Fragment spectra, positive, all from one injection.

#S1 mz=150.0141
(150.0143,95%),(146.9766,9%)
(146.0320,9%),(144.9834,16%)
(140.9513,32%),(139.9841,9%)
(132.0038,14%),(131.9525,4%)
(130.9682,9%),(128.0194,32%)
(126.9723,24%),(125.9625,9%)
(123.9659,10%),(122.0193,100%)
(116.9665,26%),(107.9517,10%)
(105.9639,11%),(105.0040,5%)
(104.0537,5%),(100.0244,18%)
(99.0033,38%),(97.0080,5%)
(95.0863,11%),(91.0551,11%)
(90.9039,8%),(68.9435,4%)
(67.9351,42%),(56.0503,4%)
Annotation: Likely inorganic or metal-containing ion. This scan alone may not settle the call. RT 0.2 min.

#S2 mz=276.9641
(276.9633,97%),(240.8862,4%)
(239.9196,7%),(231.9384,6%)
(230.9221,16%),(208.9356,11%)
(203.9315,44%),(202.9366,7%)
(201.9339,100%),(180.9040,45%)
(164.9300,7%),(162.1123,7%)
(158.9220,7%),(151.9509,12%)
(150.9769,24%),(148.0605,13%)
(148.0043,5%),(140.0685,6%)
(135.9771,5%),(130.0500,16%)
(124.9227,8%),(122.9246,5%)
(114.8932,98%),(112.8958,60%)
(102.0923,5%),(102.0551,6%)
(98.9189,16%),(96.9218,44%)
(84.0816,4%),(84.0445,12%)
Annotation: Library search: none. No formula scored well. Precursor loses C2H6O to 230.9221. RT 0.3 min.

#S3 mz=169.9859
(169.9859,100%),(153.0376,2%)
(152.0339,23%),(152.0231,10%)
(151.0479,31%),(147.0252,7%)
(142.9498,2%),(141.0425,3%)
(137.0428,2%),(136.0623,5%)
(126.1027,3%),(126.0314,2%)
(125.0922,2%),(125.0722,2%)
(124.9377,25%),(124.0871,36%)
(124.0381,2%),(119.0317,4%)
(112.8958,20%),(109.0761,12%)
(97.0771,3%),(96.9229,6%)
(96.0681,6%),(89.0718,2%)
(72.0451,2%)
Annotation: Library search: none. No formula scored well. RT 0.4 min.

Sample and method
Source: Mus musculus
MS platform: Q-Exactive
Preparation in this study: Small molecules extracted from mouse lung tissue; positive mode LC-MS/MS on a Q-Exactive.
Sample: method: positive mode LC-MS/MS, Q-Exactive; latitude and longitude as deposited: 32.84 N, 117.26 W; time: 6 weeks; genotype: LDLR knockout; medium: high-fat diet; material: lung tissue; setting: In chamber; treatment: intermittent hypoxia/hypercapnia (IHH)
Project: Mouse Lung Tissue Extract
Tags: Mouse, Lung
